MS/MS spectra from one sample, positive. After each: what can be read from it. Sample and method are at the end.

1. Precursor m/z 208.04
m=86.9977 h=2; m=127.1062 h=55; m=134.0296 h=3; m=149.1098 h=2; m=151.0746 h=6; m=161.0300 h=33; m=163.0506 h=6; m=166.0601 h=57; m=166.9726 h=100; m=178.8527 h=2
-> Reads as inorganic or metal-containing ion. A better scan would help confirm this. Elutes at 18.5 min.

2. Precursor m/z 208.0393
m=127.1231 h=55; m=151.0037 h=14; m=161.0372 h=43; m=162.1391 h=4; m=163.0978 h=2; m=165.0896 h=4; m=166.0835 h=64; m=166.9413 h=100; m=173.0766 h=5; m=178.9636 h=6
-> Reads as inorganic or metal-containing ion. A better scan would help confirm this. Elutes at 18.6 min.

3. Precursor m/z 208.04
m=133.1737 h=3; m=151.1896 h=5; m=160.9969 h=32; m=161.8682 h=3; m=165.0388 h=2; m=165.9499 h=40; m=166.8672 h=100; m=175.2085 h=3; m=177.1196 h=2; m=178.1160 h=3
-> Reads as inorganic or metal-containing ion. A better scan would help confirm this. Elutes at 18.6 min.

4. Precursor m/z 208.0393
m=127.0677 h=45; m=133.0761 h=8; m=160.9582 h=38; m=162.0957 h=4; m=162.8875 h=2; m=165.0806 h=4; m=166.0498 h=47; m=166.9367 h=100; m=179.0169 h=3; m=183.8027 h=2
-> Reads as inorganic or metal-containing ion. A better scan would help confirm this. Elutes at 18.6 min.

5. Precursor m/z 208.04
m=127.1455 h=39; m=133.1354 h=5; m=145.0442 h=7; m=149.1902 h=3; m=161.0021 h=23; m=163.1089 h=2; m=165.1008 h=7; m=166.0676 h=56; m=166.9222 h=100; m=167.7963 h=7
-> Reads as inorganic or metal-containing ion. A better scan would help confirm this. Elutes at 18.6 min.

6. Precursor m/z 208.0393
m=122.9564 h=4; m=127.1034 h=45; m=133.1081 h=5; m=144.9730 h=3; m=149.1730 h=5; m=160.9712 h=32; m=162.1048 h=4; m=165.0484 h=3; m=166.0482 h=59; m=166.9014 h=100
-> Reads as inorganic or metal-containing ion. A better scan would help confirm this. Elutes at 18.6 min.

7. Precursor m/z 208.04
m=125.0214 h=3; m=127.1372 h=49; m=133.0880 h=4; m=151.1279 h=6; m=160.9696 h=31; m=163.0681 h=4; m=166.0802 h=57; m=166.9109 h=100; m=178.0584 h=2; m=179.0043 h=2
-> Reads as inorganic or metal-containing ion. A better scan would help confirm this. Elutes at 18.7 min.

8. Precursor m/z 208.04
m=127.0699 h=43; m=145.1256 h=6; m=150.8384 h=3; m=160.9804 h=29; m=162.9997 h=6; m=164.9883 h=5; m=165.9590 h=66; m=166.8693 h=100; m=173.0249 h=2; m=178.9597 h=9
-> Reads as inorganic or metal-containing ion. A better scan would help confirm this. Elutes at 18.7 min.

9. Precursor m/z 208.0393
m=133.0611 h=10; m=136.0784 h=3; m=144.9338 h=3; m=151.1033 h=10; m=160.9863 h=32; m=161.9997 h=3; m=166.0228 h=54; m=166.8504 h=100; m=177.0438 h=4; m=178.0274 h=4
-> Reads as inorganic or metal-containing ion. A better scan would help confirm this. Elutes at 18.7 min.

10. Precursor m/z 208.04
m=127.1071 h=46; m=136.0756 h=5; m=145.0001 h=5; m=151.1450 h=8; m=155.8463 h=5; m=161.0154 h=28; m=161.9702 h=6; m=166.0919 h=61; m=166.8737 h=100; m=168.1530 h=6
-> Reads as inorganic or metal-containing ion. A better scan would help confirm this. Elutes at 18.7 min.

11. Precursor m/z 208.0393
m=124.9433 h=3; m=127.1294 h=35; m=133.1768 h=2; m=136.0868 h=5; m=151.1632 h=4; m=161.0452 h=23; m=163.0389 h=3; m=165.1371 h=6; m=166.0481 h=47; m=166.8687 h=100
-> Reads as inorganic or metal-containing ion. A better scan would help confirm this. Elutes at 18.7 min.

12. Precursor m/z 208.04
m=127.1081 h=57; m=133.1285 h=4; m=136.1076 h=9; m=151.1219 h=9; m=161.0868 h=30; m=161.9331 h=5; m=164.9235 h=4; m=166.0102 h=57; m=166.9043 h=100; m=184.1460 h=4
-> Reads as inorganic or metal-containing ion. A better scan would help confirm this. Elutes at 18.8 min.

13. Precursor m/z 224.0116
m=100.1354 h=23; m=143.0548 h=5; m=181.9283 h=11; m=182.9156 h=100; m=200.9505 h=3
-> Reads as inorganic or metal-containing ion. A better scan would help confirm this. Elutes at 18.8 min.

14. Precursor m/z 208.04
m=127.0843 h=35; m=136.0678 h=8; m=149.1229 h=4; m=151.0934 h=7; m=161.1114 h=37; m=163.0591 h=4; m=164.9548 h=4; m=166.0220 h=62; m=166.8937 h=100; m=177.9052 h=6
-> Reads as inorganic or metal-containing ion. A better scan would help confirm this. Elutes at 18.8 min.

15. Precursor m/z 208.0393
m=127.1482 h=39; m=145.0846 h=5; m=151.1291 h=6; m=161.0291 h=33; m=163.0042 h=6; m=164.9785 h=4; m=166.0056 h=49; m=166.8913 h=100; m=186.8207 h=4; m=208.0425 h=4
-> Reads as inorganic or metal-containing ion. A better scan would help confirm this. Elutes at 18.8 min.

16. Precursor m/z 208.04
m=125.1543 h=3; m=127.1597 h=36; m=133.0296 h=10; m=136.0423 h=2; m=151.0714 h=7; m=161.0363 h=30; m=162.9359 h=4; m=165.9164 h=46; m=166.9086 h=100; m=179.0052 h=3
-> Reads as inorganic or metal-containing ion. A better scan would help confirm this. Elutes at 18.8 min.

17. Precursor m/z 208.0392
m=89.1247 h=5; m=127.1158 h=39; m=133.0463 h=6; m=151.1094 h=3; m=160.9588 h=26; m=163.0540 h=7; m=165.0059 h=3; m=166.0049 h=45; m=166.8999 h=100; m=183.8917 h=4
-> Reads as inorganic or metal-containing ion. A better scan would help confirm this. Elutes at 18.8 min.

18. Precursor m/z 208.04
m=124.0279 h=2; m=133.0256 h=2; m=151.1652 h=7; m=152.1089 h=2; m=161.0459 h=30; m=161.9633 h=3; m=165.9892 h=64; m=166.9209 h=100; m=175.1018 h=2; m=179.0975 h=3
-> Reads as inorganic or metal-containing ion. A better scan would help confirm this. Elutes at 18.9 min.

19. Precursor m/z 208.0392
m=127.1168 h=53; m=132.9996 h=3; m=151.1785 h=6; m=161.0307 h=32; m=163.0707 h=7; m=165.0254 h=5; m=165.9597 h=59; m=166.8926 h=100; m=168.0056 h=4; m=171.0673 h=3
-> Reads as inorganic or metal-containing ion. A better scan would help confirm this. Elutes at 18.9 min.

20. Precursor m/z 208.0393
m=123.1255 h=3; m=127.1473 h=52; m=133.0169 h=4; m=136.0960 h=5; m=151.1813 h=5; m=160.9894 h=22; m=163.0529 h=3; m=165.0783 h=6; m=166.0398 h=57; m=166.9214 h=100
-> Reads as inorganic or metal-containing ion. A better scan would help confirm this. Elutes at 18.9 min.

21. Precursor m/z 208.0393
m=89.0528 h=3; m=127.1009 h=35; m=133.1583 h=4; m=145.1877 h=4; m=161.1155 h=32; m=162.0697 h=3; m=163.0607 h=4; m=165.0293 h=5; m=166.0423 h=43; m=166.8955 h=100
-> Reads as inorganic or metal-containing ion. A better scan would help confirm this. Elutes at 18.9 min.

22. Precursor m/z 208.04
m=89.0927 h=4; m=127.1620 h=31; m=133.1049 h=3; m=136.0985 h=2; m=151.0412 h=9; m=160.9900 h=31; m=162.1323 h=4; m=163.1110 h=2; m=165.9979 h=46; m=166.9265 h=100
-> Reads as inorganic or metal-containing ion. A better scan would help confirm this. Elutes at 18.9 min.

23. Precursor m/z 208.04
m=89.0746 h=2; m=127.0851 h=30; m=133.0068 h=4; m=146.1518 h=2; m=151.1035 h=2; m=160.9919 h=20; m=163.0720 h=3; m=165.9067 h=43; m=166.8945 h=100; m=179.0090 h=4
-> Reads as inorganic or metal-containing ion. A better scan would help confirm this. Elutes at 19.0 min.

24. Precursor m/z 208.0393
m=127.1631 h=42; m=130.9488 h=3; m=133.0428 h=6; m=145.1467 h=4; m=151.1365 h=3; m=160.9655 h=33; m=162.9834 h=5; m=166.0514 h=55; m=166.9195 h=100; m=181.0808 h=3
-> Reads as inorganic or metal-containing ion. A better scan would help confirm this. Elutes at 19.0 min.

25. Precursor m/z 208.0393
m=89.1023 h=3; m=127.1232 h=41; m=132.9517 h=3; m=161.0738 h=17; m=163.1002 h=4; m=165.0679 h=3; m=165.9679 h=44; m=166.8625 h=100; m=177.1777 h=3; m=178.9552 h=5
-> Reads as inorganic or metal-containing ion. A better scan would help confirm this. Elutes at 19.0 min.

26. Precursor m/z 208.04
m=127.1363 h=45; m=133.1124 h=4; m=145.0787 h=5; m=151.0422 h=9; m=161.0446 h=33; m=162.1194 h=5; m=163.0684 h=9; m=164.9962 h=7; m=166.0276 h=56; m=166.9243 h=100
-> Reads as inorganic or metal-containing ion. A better scan would help confirm this. Elutes at 19.0 min.

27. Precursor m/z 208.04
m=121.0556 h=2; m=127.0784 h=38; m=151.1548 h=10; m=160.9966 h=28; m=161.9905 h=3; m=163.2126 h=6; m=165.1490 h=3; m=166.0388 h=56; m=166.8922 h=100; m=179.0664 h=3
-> Reads as inorganic or metal-containing ion. A better scan would help confirm this. Elutes at 19.1 min.

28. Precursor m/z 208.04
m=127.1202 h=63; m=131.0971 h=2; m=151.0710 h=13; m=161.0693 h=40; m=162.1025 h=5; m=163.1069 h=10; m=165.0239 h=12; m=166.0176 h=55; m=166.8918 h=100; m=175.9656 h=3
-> Reads as inorganic or metal-containing ion. A better scan would help confirm this. Elutes at 19.1 min.

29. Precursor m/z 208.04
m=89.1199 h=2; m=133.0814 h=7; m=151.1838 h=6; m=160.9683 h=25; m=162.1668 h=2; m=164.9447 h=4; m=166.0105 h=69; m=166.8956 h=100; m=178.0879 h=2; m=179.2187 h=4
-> Reads as inorganic or metal-containing ion. A better scan would help confirm this. Elutes at 19.1 min.

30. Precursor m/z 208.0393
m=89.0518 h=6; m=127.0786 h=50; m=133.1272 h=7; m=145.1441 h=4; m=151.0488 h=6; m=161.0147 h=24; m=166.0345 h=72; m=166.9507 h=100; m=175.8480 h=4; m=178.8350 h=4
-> Reads as inorganic or metal-containing ion. A better scan would help confirm this. Elutes at 19.1 min.

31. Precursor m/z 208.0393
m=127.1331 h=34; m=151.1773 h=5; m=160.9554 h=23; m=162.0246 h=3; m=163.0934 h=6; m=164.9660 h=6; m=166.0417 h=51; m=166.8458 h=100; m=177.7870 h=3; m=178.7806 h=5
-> Reads as inorganic or metal-containing ion. A better scan would help confirm this. Elutes at 19.1 min.

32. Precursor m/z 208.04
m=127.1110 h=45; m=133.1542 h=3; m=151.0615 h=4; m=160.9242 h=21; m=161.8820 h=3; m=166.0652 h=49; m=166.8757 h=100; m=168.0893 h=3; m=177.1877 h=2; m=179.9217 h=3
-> Reads as inorganic or metal-containing ion. A better scan would help confirm this. Elutes at 19.2 min.

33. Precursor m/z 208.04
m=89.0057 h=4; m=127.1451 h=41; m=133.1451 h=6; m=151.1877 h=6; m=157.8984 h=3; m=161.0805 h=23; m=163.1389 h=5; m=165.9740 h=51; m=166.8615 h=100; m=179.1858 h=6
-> Reads as inorganic or metal-containing ion. A better scan would help confirm this. Elutes at 19.2 min.

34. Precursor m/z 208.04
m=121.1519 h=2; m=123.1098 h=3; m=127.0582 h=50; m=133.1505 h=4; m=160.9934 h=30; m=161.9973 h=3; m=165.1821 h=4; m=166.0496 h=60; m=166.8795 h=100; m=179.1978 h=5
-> Reads as inorganic or metal-containing ion. A better scan would help confirm this. Elutes at 19.2 min.

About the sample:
Species: Thalassiosira pseudonana
Acquired on: Thermo Scientific LTQ FT Ultra
Extract: 90:10 water:acetonitrile
Method: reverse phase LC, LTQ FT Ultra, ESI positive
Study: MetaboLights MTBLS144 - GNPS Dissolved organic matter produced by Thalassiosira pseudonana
